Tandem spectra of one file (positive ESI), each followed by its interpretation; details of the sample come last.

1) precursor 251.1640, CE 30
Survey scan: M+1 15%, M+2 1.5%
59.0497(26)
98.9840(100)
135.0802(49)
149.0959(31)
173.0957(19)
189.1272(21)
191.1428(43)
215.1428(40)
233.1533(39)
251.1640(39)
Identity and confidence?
Ion C15H23O3+, likely [M+H]+ of C15H22O3; structure open. Confidence 0.83. tR 520 s.
Peak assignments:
59.0497 C3H7O+ loss of C12H16O2
135.0802 C9H11O+ loss of C6H12O2
149.0959 C10H13O+ loss of C5H10O2
173.0957 C12H13O+ loss of C3H10O2
189.1272 C13H17O+ loss of C2H6O2
191.1428 C13H19O+ loss of C2H4O2
215.1428 C15H19O+ loss of 2 H2O
233.1533 C15H21O2+ loss of H2O
251.1640 C15H23O3+ precursor

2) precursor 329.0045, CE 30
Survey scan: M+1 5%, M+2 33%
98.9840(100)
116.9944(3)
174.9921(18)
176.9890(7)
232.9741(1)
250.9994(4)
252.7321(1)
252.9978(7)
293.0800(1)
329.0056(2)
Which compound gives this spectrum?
Ion formula probably C9H19Cl3O4P+. What was isolated is the M+2 isotope of that ion. Confidence 0.77. tR 524 s.

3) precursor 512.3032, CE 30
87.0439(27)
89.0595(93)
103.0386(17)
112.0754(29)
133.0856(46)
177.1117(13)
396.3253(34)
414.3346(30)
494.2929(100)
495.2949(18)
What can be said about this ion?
Ion formula probably C21H47NNaO11+. This ion alone may not settle the call. Confidence 0.79. The spectrum may be mixed. tR 529 s.
Peak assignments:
87.0439 C4H7O2+
89.0595 C4H9O2+
103.0386 C4H7O3+
112.0754 C6H10NO+
177.1117 C8H17O4+
494.2929 C21H45NNaO10+ loss of H2O

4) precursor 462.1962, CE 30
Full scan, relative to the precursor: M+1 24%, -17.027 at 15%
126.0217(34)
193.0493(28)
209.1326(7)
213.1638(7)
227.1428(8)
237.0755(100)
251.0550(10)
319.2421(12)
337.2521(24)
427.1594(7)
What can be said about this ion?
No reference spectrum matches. No confident formula. tR 530 s.

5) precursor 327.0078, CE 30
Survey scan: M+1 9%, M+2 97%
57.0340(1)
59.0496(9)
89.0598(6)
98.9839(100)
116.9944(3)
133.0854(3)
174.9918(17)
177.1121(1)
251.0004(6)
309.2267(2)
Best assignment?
Ion formula probably C9H19Cl3O4P+. Confidence 0.80. tR 538 s.
Peak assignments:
59.0496 C3H7O+
Possible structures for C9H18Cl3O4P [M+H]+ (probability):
Tris(2-chloropropyl) phosphate, CC(Cl)COP(=O)(OCC(C)Cl)OCC(C)Cl 0.19
Tris(1-chloro-2-propyl)phosphate, CC(CCl)OP(=O)(OC(C)CCl)OC(C)CCl 0.17
bis(1-chloropropan-2-yl) 2-chloropropyl phosphate, CC(Cl)COP(=O)(OC(C)CCl)OC(C)CCl 0.06
1-chloropropan-2-yl bis(2-chloropropyl) phosphate, CC(Cl)COP(=O)(OCC(C)Cl)OC(C)CCl 0.04
Tris(3-chloropropyl) phosphate, O=P(OCCCCl)(OCCCCl)OCCCCl 0.04
other 0.50

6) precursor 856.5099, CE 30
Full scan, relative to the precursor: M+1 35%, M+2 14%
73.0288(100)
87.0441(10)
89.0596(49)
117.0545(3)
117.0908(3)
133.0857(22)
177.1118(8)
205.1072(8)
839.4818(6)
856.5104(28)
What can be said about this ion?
Ion formula probably C37H78NO20+. Confidence 0.66. tR 540 s.
Peak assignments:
73.0288 C3H5O2+
87.0441 C4H7O2+
89.0596 C4H9O2+
177.1118 C8H17O4+
205.1072 C9H17O5+
839.4818 C37H75O20+ loss of NH3
856.5104 C37H78NO20+ precursor
Possible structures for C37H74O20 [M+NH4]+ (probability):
COC(=O)COCCOCCOCCOCCOCCOCCOCCOCCOCCOCCOCCOCCOCCOCCOCCOCCOCCO 0.27
O=C(O)CCOCCOCCOCCOCCOCCOCCOCCOCCOCCOCCOCCOCCOCCOCCOCCOCCOCCO 0.23
other 0.50

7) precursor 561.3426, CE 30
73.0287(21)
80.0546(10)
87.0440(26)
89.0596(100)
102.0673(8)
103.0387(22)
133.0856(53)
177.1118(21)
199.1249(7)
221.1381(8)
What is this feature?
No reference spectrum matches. No confident formula. Fragments with one fitting formula: 103.0387 C4H7O3+, 89.0596 C4H9O2+, 87.0440 C4H7O2+, 73.0287 C3H5O2+. Commonly read as 89.0596 (polyethylene glycol unit), though other structures fit. The spectrum may be mixed. tR 541 s.

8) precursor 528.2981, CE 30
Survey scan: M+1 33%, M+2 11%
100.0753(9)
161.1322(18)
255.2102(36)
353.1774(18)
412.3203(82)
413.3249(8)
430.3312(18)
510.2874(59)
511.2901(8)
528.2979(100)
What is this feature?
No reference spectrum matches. Candidate ion formulas, none certain: C27H48NO5P2+ (score 0.21, explains 93%). Precursor loses H2O to 510.2874. Fragments with one fitting formula: 161.1322 C12H17+, 100.0753 C5H10NO+. tR 545 s.

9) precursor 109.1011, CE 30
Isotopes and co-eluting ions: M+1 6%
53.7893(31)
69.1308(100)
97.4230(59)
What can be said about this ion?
Composition C8H13+; not identified further. May be an in-source fragment. Much of the strong signal is not assigned to this ion. tR 554 s.

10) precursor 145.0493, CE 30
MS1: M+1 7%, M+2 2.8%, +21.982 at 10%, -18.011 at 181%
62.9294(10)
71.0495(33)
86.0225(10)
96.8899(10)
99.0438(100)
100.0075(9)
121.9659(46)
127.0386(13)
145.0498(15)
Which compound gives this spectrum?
Composition C6H9O4+; not identified further. A better scan would help confirm this. Confidence 0.98. tR 562 s.
Peak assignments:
71.0495 C4H7O+ loss of C2H2O3
99.0438 C5H7O2+ loss of CH2O2
127.0386 C6H7O3+ loss of H2O
145.0498 C6H9O4+ precursor

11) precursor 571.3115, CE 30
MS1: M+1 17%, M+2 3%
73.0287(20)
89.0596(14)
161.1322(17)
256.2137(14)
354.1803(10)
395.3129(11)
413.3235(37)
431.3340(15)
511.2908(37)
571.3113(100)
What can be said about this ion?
Ion C29H48NO8S+, likely [M+H]+ of C29H47NO8S; structure open. What was isolated is the M+1 isotope of that ion. Confidence 0.88. tR 582 s.

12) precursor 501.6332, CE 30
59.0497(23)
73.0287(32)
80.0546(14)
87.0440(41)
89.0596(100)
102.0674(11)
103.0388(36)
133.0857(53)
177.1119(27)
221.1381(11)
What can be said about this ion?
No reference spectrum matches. No confident formula. Fragments with one fitting formula: 103.0388 C4H7O3+, 89.0596 C4H9O2+, 87.0440 C4H7O2+, 73.0287 C3H5O2+, 59.0497 C3H7O+. Commonly read as 89.0596 (polyethylene glycol unit), though other structures fit. The spectrum may be mixed. tR 588 s.

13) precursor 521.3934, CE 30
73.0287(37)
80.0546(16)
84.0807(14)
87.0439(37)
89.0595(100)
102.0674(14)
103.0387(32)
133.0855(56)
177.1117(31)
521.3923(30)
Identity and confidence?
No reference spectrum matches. No confident formula. Fragments with one fitting formula: 103.0387 C4H7O3+, 89.0595 C4H9O2+, 87.0439 C4H7O2+, 84.0807 C5H10N+, 73.0287 C3H5O2+. Commonly read as 89.0595 (polyethylene glycol unit), though other structures fit. The spectrum may be mixed. tR 596 s.

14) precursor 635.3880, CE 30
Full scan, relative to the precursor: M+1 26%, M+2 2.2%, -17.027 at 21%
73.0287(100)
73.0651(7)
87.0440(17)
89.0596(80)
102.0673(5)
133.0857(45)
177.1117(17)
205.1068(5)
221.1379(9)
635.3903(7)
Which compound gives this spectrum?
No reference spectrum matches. Candidate ion formulas, none certain: C30H61NaO10P+ (score 0.20, explains 92%). Fragments with one fitting formula: 89.0596 C4H9O2+, 87.0440 C4H7O2+, 73.0651 C4H9O+, 73.0287 C3H5O2+. Commonly read as 89.0596 (polyethylene glycol unit), though other structures fit. tR 596 s.

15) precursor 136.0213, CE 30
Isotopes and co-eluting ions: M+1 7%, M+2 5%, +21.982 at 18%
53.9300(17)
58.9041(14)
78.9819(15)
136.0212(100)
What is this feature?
Ion formula probably C7H6NS+. tR 600 s.

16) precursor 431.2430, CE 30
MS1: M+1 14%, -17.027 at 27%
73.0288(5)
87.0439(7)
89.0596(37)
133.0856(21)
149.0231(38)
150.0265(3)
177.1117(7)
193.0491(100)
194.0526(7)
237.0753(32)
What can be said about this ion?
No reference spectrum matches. Candidate ion formulas, none certain: C25H35O6+ (score 0.44, explains 84%). Fragments with one fitting formula: 89.0596 C4H9O2+, 87.0439 C4H7O2+. Commonly read as 89.0596 (polyethylene glycol unit), though other structures fit. tR 600 s.

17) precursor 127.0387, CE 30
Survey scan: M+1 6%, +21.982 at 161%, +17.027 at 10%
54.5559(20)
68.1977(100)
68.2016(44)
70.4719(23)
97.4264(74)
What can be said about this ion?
Composition C6H7O3+; not identified further. This ion alone may not settle the call. Much of the strong signal is not assigned to this ion. tR 600 s.

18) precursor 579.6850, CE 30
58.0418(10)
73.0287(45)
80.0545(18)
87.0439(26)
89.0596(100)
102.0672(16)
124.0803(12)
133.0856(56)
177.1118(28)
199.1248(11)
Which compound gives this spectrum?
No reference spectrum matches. No confident formula. Fragments with one fitting formula: 89.0596 C4H9O2+, 87.0439 C4H7O2+, 73.0287 C3H5O2+. Commonly read as 89.0596 (polyethylene glycol unit), though other structures fit. The spectrum may be mixed. tR 607 s.

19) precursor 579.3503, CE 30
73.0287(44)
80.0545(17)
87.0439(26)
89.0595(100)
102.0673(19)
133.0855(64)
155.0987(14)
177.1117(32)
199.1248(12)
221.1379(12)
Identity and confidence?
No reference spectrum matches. Candidate ion formulas, none certain: C26H52N4O8P+ (score 0.41, explains 88%). Fragments with one fitting formula: 89.0595 C4H9O2+, 87.0439 C4H7O2+, 73.0287 C3H5O2+. Commonly read as 89.0595 (polyethylene glycol unit), though other structures fit. The spectrum may be mixed. tR 607 s.

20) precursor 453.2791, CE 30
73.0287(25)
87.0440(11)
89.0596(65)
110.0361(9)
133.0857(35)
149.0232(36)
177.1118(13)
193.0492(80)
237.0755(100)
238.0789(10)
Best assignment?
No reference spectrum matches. No confident formula. Fragments with one fitting formula: 89.0596 C4H9O2+, 87.0440 C4H7O2+, 73.0287 C3H5O2+. Commonly read as 89.0596 (polyethylene glycol unit), though other structures fit. The spectrum may be mixed. tR 609 s.

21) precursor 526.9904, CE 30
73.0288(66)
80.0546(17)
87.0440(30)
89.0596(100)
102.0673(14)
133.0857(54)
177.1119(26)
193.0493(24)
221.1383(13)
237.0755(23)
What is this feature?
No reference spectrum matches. No confident formula. Fragments with one fitting formula: 89.0596 C4H9O2+, 87.0440 C4H7O2+, 73.0288 C3H5O2+. Commonly read as 89.0596 (polyethylene glycol unit), though other structures fit. The spectrum may be mixed. tR 631 s.

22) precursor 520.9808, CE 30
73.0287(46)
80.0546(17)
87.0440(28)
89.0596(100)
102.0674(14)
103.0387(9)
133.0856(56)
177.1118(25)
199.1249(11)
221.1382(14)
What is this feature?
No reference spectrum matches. No confident formula. Fragments with one fitting formula: 103.0387 C4H7O3+, 89.0596 C4H9O2+, 87.0440 C4H7O2+, 73.0287 C3H5O2+. Commonly read as 89.0596 (polyethylene glycol unit), though other structures fit. The spectrum may be mixed. tR 631 s.

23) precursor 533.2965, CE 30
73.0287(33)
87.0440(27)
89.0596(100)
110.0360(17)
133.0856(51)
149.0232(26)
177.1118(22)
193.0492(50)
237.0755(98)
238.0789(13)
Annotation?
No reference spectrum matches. Candidate ion formulas, none certain: C27H41N4O7+ (score 0.16, explains 89%). Fragments with one fitting formula: 89.0596 C4H9O2+, 87.0440 C4H7O2+, 73.0287 C3H5O2+. Commonly read as 89.0596 (polyethylene glycol unit), though other structures fit. The spectrum may be mixed. tR 632 s.

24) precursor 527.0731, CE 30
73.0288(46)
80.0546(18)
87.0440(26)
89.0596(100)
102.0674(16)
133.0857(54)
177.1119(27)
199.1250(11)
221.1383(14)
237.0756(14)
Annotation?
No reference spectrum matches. No confident formula. Fragments with one fitting formula: 89.0596 C4H9O2+, 87.0440 C4H7O2+, 73.0288 C3H5O2+. Commonly read as 89.0596 (polyethylene glycol unit), though other structures fit. The spectrum may be mixed. tR 633 s.

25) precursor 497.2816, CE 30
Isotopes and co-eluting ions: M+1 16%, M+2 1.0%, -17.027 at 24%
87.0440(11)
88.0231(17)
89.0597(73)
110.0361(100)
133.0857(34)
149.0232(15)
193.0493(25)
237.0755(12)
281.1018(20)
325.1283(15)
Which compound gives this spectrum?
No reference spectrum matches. No confident formula. Fragments with one fitting formula: 89.0597 C4H9O2+, 87.0440 C4H7O2+. Commonly read as 89.0597 (polyethylene glycol unit), though other structures fit. tR 633 s.

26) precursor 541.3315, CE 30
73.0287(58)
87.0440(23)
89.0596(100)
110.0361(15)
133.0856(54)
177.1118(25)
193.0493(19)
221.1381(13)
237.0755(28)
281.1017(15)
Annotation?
Ion formula probably C27H50NaO9+. This spectrum alone may not be enough to confirm it. Confidence 0.72. The spectrum may be mixed. tR 634 s.
Peak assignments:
73.0287 C3H5O2+
87.0440 C4H7O2+
89.0596 C4H9O2+
110.0361 C6H6O2+•
177.1118 C8H17O4+
193.0493 C10H9O4+
221.1381 C10H21O5+
237.0755 C12H13O5+
281.1017 C14H17O6+
Possible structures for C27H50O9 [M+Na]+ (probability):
CCCCCCCCC(CC(=O)O)OC(=O)CC(CCCCCCC)OC1OC(C)C(O)C(O)C1O (in silico) 0.09
CCCCCCCC(CC(=O)OC)OC(=O)CC(CCCCCCC)OC1OC(C)C(O)C(O)C1O (in silico) 0.03
other 0.88

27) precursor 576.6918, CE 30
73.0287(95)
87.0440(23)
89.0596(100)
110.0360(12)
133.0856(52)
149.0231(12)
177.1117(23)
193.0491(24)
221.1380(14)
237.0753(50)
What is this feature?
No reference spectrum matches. No confident formula. Fragments with one fitting formula: 89.0596 C4H9O2+, 87.0440 C4H7O2+, 73.0287 C3H5O2+. Commonly read as 89.0596 (polyethylene glycol unit), though other structures fit. The spectrum may be mixed. tR 640 s.

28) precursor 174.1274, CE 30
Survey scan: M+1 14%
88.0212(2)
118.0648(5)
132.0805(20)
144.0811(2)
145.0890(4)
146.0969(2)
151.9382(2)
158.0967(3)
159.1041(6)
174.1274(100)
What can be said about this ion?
Likely 2,2,4-Trimethyl-1,2-dihydroquinoline, CC1=CC(C)(C)Nc2ccccc21 or a close isomer (C12H15N, [M+H]+). Confidence 0.72. tR 645 s.
Peak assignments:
118.0648 C8H8N+ loss of C4H8
132.0805 C9H10N+ loss of C3H6
144.0811 C10H10N+ loss of C2H6
145.0890 C10H11N+•
146.0969 C10H12N+ loss of C2H4
158.0967 C11H12N+ loss of CH4
159.1041 C11H13N+•
174.1274 C12H16N+ precursor
Possible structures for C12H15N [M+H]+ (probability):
2,2,4-Trimethyl-1,2-dihydroquinoline, CC1=CC(C)(C)Nc2ccccc21 0.43
other 0.57

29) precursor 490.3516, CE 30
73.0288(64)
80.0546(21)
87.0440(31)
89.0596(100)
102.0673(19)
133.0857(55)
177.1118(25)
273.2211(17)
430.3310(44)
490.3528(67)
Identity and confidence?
Ion formula probably C29H48NO5+. Confidence 0.69. The spectrum may be mixed. tR 652 s.
Peak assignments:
73.0288 C3H5O2+
87.0440 C4H7O2+
273.2211 C19H29O+
430.3310 C27H44NO3+ loss of C2H4O2
490.3528 C29H48NO5+ precursor

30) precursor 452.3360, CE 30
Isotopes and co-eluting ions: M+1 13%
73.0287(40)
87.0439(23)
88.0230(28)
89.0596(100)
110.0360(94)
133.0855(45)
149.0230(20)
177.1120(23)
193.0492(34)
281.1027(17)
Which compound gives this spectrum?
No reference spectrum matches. No confident formula. Fragments with one fitting formula: 89.0596 C4H9O2+, 87.0439 C4H7O2+, 73.0287 C3H5O2+. Commonly read as 89.0596 (polyethylene glycol unit), though other structures fit. tR 668 s.

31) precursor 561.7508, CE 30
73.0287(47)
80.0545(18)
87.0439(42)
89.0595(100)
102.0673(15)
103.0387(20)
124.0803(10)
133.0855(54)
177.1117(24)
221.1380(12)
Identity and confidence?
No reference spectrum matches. No confident formula. Fragments with one fitting formula: 103.0387 C4H7O3+, 89.0595 C4H9O2+, 87.0439 C4H7O2+, 73.0287 C3H5O2+. Commonly read as 89.0595 (polyethylene glycol unit), though other structures fit. The spectrum may be mixed. tR 669 s.

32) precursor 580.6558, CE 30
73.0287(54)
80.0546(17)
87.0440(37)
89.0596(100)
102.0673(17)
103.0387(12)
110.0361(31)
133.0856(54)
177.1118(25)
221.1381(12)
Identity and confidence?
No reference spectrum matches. No confident formula. Fragments with one fitting formula: 103.0387 C4H7O3+, 89.0596 C4H9O2+, 87.0440 C4H7O2+, 73.0287 C3H5O2+. Commonly read as 89.0596 (polyethylene glycol unit), though other structures fit. The spectrum may be mixed. tR 686 s.

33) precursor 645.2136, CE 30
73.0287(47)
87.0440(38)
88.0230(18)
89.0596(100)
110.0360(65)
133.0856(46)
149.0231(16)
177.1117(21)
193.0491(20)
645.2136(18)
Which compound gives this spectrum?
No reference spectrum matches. Candidate ion formulas, none certain: C30H38NaO14+ (score 0.54, explains 85%). Top candidate: [M+Na]+ of C30H38O14. If C30H38NaO14+: fragment formulas: 193.0491 C10H9O4+, 177.1117 C8H17O4+, 149.0231 C8H5O3+, 89.0596 C4H9O2+, 87.0440 C4H7O2+, 73.0287 C3H5O2+. The spectrum may be mixed. tR 701 s.

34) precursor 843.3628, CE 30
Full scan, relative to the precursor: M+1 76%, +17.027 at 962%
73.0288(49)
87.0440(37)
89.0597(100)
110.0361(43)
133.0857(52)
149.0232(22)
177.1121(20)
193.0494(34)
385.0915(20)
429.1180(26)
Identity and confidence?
Ion formula probably C40H59O19+. This ion alone may not settle the call. Confidence 0.77. tR 708 s.
Peak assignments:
73.0288 C3H5O2+
87.0440 C4H7O2+
89.0597 C4H9O2+
110.0361 C6H6O2+•
149.0232 C8H5O3+
177.1121 C8H17O4+
193.0494 C10H9O4+
385.0915 C20H17O8+
429.1180 C22H21O9+

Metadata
Acquired on: Thermo Scientific Q Exactive Plus
Accession: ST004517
